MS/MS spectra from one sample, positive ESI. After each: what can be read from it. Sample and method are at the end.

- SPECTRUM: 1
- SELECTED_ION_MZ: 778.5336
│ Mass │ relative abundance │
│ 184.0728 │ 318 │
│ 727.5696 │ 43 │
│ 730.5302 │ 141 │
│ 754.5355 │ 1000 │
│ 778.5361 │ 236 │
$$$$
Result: Tentative composition C44H77NO8P+. tR 5.7 min.

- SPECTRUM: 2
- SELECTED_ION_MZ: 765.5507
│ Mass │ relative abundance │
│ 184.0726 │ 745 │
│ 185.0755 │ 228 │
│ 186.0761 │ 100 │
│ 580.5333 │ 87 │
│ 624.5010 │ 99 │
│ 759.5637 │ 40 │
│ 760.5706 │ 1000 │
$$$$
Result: Tentative composition C43H78N2O7P+. tR 6.4 min.

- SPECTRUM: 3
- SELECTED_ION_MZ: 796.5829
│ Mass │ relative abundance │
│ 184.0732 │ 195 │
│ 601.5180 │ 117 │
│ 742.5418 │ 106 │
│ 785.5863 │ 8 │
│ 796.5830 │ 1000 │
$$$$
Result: Tentative composition C45H83NO8P+. Class: Glycerophospholipids. tR 6.6 min.
Fragment ions: 796.5830 = C45H83NO8P+ (precursor); 742.5418 = C41H77NO8P+ (C4H6 lost); 601.5180 = C39H69O4+ (C6H14NO4P lost); 184.0732 = C5H15NO4P+

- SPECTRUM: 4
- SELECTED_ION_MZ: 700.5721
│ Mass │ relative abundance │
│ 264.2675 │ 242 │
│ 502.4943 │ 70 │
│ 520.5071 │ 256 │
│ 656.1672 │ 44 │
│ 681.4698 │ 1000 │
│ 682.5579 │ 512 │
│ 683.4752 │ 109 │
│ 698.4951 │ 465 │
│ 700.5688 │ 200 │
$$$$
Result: The ion is C40H78NO8+. Much of the strong signal is not assigned to this ion. tR 6.2 min.

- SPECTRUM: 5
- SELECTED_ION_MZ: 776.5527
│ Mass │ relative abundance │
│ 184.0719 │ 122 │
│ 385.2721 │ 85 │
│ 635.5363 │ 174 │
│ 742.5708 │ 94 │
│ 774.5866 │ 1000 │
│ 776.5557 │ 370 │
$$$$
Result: Tentative composition C45H77NO7P+. The selected precursor is its M+2 isotope peak. tR 6.8 min.

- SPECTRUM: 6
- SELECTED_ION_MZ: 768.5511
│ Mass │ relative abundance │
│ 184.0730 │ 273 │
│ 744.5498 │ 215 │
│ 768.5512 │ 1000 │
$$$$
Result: C43H79NO8P+; most likely C43H78NO8P as [M+H]+. No structure assigned. Class: Glycerophospholipids. tR 6.0 min.
Fragment ions: 768.5512 = C43H79NO8P+ (precursor); 184.0730 = C5H15NO4P+

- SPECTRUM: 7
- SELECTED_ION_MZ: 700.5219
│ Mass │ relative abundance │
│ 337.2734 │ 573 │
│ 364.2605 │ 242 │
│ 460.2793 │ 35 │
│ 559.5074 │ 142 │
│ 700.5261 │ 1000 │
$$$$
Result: Tentatively the lipid PE O-34:3 (C39H74NO7P, [M+H]+). tR 6.8 min.
Fragment ions: 700.5261 = C39H75NO7P+ (precursor); 559.5074 = C37H67O3+ (C2H8NO4P lost); 460.2793 = C23H43NO6P+; 364.2605 = C18H39NO4P+; 337.2734 = C21H37O3+

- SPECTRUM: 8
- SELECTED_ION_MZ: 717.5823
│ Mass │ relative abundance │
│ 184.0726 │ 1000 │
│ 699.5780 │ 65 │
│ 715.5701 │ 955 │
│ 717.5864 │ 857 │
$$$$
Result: Tentatively the lipid SM 35:2;O2 (C40H79N2O6P, [M+H]+). The selected precursor is its M+2 isotope peak. tR 5.8 min.

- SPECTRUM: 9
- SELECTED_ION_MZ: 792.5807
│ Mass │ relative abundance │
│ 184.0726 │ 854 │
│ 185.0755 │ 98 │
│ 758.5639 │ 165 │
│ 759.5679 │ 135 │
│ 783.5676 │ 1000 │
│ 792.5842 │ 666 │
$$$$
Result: The ion is C46H83NO7P+. tR 6.4 min.

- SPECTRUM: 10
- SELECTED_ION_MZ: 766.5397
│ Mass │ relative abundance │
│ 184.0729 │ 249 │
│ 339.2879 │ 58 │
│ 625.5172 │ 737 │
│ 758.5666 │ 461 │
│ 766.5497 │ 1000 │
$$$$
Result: Tentative composition C43H77NO8P+. Class: Glycerophospholipids. tR 6.5 min.
Fragment ions: 625.5172 = C41H69O4+ (C2H8NO4P lost); 339.2879 = C21H39O3+; 184.0729 = C5H15NO4P+

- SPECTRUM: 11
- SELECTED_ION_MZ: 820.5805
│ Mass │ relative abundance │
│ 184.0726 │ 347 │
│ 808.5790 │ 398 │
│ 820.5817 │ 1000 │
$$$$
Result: C47H83NO8P+; most likely C47H82NO8P as [M+H]+. No structure assigned. Class: Glycerophospholipids. tR 6.5 min.
Fragment ions: 820.5817 = C47H83NO8P+ (precursor); 184.0726 = C5H15NO4P+

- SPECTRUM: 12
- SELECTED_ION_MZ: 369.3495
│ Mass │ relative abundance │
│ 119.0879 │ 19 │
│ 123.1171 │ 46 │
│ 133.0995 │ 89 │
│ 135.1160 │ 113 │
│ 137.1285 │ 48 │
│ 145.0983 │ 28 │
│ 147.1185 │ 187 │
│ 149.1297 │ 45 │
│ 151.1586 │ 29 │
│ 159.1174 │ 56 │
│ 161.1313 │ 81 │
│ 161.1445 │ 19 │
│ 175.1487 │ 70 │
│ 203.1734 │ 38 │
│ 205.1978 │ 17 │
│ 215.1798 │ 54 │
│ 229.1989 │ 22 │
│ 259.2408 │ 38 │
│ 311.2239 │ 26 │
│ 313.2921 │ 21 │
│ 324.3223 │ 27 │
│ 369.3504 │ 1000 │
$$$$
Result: The ion is C27H45+. tR 6.0 min.

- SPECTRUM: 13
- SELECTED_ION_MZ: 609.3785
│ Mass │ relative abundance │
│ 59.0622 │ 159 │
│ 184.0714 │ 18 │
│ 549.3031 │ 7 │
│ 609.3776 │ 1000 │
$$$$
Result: Tentative composition C36H54N2O4P+. Another ion of the same compound would help confirm this. tR 5.7 min.

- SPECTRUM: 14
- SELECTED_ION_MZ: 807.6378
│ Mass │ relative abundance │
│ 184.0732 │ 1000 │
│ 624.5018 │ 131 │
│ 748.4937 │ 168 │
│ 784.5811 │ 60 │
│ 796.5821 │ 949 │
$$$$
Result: C47H88N2O6P+; most likely C47H87N2O6P as [M+H]+. No structure assigned. A better scan would help confirm this. tR 6.6 min.
Fragment ions: 624.5018 = C36H69N2O4P+•; 184.0732 = C5H15NO4P+

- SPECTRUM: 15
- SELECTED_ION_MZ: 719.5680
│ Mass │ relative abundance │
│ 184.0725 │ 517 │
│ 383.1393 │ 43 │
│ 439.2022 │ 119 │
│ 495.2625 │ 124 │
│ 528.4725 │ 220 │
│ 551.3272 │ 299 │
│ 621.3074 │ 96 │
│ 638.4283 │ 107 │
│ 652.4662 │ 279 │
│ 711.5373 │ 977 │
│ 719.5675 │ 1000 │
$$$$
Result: Tentative composition C39H80N2O7P+. A better scan would help confirm this. Much of the strong signal is not assigned to this ion. tR 5.7 min.

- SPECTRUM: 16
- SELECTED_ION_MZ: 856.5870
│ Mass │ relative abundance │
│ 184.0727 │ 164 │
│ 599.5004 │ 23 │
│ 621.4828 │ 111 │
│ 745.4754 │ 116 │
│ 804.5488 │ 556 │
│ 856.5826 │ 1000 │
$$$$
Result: Tentatively the lipid PC 42:9 (C50H82NO8P, [M+H]+). A better scan would help confirm this. tR 6.1 min.
Fragment ions: 856.5826 = C50H83NO8P+ (precursor); 804.5488 = C46H79NO8P+ (C4H4 lost); 745.4754 = C43H70O8P+ (C7H13N lost); 621.4828 = C34H70O7P+; 599.5004 = C39H67O4+; 184.0727 = C5H15NO4P+

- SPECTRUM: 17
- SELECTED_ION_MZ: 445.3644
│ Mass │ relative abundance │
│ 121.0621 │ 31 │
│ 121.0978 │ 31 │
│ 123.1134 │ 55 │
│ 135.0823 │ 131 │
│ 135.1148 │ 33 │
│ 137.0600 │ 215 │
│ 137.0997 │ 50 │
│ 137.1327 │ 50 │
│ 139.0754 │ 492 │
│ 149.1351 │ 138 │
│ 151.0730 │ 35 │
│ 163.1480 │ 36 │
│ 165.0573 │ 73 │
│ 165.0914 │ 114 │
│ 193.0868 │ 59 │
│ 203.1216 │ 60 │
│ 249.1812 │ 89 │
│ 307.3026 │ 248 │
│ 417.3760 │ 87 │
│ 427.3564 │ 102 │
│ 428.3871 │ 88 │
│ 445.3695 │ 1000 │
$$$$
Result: The ion is C29H49O3+. A better scan would help confirm this. tR 6.6 min.
Fragment ions: 445.3695 = C29H49O3+ (precursor); 427.3564 = C29H47O2+ (H2O lost); 193.0868 = C11H13O3+; 165.0914 = C10H13O2+; 163.1480 = C12H19+; 139.0754 = C8H11O2+; 137.1327 = C10H17+; 137.0600 = C8H9O2+

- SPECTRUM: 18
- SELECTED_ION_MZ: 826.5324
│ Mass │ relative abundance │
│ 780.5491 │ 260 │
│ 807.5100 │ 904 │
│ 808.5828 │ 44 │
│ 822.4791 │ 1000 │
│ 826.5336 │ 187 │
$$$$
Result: The ion is C46H78NNaO8P+. A better scan would help confirm this. tR 5.7 min.

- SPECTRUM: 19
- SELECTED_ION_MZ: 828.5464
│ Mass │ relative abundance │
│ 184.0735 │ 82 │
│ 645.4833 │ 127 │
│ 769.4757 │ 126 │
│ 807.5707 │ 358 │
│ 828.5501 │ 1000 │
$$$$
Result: Tentative composition C46H80NNaO8P+. tR 6.1 min.

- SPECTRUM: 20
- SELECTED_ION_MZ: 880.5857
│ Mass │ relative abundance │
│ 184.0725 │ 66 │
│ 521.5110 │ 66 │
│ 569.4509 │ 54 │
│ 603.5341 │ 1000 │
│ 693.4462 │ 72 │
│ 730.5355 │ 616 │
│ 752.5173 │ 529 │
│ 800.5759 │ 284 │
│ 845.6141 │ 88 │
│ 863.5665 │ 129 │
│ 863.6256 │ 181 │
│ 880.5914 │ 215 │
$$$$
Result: Tentative composition C45H87NO13P+. tR 5.9 min.
Fragment ions: 880.5914 = C45H87NO13P+ (precursor); 863.5665 = C45H84O13P+ (NH3 lost); 730.5355 = C40H77NO8P+ (C5H10O5 lost); 603.5341 = C39H71O4+; 569.4509 = C30H66O7P+; 184.0725 = C5H15NO4P+

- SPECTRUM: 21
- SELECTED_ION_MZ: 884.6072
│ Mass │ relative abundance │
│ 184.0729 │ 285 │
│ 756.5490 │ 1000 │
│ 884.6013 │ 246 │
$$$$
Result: Likely the lipid Hex2Cer 34:1;O2 (C46H87NO13, [M+Na]+). Another ion of the same compound would help confirm this. tR 5.9 min.
Fragment ions: 884.6013 = C46H87NNaO13+ (precursor); 756.5490 = C38H78NO13+ (C8H9Na lost)

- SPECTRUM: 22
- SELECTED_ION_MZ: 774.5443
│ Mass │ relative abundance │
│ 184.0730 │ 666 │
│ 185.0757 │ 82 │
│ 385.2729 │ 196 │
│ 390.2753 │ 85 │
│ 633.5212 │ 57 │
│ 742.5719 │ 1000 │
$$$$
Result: The ion is C45H77NO7P+. tR 6.8 min.

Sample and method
Species: Homo sapiens
Material: plasma
Project: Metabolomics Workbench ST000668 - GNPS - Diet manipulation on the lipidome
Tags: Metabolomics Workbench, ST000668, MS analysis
